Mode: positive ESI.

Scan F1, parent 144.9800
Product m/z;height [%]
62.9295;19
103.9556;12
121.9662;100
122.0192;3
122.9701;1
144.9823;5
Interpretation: Reads as inorganic or metal-containing ion. This scan alone may not settle the call. Confidence 0.78. RT = 6.1 min

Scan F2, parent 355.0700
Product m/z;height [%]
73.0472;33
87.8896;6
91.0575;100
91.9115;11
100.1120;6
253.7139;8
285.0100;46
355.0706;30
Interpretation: Reads as siloxane background ion. Confidence 0.95. RT = 6.8 min

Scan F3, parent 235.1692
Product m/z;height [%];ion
57.0704;29;C4H9+ loss of C11H14O2
159.8612;5;
179.1073;39;C11H15O2+ loss of C4H8
181.9060;5;
235.1692;100;C15H23O2+ (precursor)
Interpretation: Ion C15H23O2+, likely [M+H]+ of C15H22O2; structure open. Confidence 0.86. RT = 6.3 min.
Chance of each structure for C15H22O2 [M+H]+: 40% 3,5-Ditert-butyl-4-hydroxybenzaldehyde, CC(C)(C)c1cc(C=O)cc(C(C)(C)C)c1O; 8% 3,5-Di-tert-butylsalicylaldehyde, CC(C)(C)c1cc(C=O)c(O)c(C(C)(C)C)c1; 52% something else

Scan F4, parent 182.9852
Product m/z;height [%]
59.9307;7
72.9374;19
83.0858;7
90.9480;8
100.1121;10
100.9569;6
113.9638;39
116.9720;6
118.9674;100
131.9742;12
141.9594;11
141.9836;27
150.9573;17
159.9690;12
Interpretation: Reads as inorganic or metal-containing ion. Confidence 0.80. RT = 6.6 min

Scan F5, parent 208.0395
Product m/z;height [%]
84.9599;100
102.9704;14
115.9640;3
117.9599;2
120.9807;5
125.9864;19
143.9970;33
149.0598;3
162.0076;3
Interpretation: Reads as calcium adduct ion (CaC7H10N3O2+). Confidence 0.80. RT = 6.6 min

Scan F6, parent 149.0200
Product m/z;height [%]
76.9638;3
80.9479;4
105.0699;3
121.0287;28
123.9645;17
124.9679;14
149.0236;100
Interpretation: Reads as inorganic or metal-containing ion. Confidence 0.65. RT = 6.7 min

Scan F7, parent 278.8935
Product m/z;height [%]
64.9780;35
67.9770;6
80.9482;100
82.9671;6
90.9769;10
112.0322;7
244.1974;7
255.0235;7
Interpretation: Reads as inorganic or metal-containing ion. Confidence 0.80. RT = 6.4 min

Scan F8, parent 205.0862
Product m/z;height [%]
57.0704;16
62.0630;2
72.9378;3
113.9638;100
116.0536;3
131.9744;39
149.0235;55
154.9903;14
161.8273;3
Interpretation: The ion is C12H13O3+. This scan alone may not settle the call. Some main peaks are unassigned, so the spectrum may be mixed. RT = 6.7 min

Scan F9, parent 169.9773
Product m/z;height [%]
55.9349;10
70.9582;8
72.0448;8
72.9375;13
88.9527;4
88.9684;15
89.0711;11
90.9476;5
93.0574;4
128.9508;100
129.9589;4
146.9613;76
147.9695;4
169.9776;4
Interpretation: Reads as inorganic or metal-containing ion. Confidence 0.80. RT = 6.8 min

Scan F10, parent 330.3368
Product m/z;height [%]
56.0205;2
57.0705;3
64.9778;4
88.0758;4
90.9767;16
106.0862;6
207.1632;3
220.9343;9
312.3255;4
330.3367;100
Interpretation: The ion is C20H44NO2+. RT = 6.4 min

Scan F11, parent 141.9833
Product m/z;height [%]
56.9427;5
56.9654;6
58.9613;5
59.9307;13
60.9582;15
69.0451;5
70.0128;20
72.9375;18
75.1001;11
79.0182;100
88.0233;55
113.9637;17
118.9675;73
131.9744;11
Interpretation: Not annotated. RT = 6.0 min

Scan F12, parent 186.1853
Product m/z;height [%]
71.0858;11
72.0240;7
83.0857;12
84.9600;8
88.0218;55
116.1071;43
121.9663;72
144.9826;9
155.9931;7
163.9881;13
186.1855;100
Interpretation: Ion C11H24NO+, likely [M+H]+ of C11H23NO; structure open. RT = 6.3 min

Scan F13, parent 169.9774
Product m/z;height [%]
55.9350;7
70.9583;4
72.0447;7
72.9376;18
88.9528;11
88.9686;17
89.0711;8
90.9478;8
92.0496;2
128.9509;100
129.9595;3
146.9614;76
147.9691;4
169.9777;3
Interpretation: Reads as inorganic or metal-containing ion. Confidence 0.80. RT = 6.1 min

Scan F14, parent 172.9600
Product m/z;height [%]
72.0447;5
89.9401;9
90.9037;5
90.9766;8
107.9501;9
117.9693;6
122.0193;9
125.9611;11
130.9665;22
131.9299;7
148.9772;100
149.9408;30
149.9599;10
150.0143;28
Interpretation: Reads as inorganic or metal-containing ion. Confidence 0.80. RT = 6.6 min

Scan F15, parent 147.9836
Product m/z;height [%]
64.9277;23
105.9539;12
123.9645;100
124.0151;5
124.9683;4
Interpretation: Reads as inorganic or metal-containing ion. Confidence 0.80. RT = 6.1 min

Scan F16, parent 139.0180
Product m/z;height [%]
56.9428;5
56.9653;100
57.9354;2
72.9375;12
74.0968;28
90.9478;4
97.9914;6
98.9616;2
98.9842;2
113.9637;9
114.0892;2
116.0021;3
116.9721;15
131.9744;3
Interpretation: Reads as inorganic or metal-containing ion. Confidence 0.80. RT = 6.2 min

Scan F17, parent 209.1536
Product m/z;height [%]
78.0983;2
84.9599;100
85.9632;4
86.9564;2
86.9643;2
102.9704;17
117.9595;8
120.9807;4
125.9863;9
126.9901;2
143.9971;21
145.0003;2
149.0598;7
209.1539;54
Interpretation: The ion is C13H21O2+. This scan alone may not settle the call. Some main peaks are unassigned, so the spectrum may be mixed. RT = 6.2 min

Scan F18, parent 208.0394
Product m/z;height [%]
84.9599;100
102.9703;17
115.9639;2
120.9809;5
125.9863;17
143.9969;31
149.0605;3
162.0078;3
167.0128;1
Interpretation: Reads as calcium adduct ion (CaC7H10N3O2+). Confidence 0.80. RT = 6.0 min

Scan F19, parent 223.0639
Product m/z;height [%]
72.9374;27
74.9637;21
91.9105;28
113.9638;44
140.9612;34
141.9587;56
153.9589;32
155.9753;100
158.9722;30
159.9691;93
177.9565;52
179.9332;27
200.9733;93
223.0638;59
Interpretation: Reads as inorganic or metal-containing ion. Confidence 0.80. RT = 6.8 min

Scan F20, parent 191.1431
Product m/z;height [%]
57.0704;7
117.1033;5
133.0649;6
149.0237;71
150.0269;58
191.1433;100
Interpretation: Tentative composition C13H19O+. Another ion of the same compound would help confirm this. Some main peaks are unassigned, so the spectrum may be mixed. RT = 6.8 min

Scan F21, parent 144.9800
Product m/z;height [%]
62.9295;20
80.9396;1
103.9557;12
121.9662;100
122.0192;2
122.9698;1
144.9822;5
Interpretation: Reads as inorganic or metal-containing ion. This scan alone may not settle the call. Confidence 0.78. RT = 6.7 min

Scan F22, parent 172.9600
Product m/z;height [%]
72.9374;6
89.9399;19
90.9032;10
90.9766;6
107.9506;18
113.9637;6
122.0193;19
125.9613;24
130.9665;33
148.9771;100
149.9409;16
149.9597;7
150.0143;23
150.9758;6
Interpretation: Reads as inorganic or metal-containing ion. Confidence 0.80. RT = 6.1 min

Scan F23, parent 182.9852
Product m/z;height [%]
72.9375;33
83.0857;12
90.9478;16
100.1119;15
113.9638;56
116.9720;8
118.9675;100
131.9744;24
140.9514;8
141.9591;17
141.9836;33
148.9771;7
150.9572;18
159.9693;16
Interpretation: Reads as inorganic or metal-containing ion. Confidence 0.80. RT = 6.1 min

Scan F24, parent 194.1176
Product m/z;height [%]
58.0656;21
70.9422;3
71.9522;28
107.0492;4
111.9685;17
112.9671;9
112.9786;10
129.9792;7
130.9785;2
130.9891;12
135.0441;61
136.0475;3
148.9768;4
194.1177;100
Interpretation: Ion C11H16NO2+, likely [M]+ of C11H16NO2; structure open. RT = 6.6 min

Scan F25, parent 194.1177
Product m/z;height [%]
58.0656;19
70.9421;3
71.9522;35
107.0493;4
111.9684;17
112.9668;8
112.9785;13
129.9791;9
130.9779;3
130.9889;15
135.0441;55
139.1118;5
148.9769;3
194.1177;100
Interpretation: Ion C11H16NO2+, likely [M]+ of C11H16NO2; structure open. RT = 6.1 min

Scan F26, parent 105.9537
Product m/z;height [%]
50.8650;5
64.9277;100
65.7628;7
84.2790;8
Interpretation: Reads as inorganic or metal-containing ion. This scan alone may not settle the call. Confidence 0.78. RT = 6.4 min

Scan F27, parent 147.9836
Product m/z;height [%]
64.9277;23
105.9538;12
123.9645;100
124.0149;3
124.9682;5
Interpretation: Reads as inorganic or metal-containing ion. Confidence 0.80. RT = 6.6 min

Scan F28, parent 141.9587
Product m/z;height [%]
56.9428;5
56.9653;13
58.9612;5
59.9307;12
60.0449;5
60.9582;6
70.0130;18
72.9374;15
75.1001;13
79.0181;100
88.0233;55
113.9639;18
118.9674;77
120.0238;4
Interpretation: Reads as inorganic or metal-containing ion. Confidence 0.80. RT = 6.0 min

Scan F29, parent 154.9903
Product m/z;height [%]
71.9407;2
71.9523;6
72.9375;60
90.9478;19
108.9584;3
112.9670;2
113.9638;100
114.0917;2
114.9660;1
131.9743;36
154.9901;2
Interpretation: Reads as inorganic or metal-containing ion. Confidence 0.80. RT = 6.5 min

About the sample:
MS platform: Q Exactive
Study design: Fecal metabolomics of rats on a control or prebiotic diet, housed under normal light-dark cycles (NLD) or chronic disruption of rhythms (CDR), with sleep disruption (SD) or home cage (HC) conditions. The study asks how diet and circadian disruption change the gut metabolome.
Sample metadata: run type: blank
Study: ONR Primary - Rat - fecal
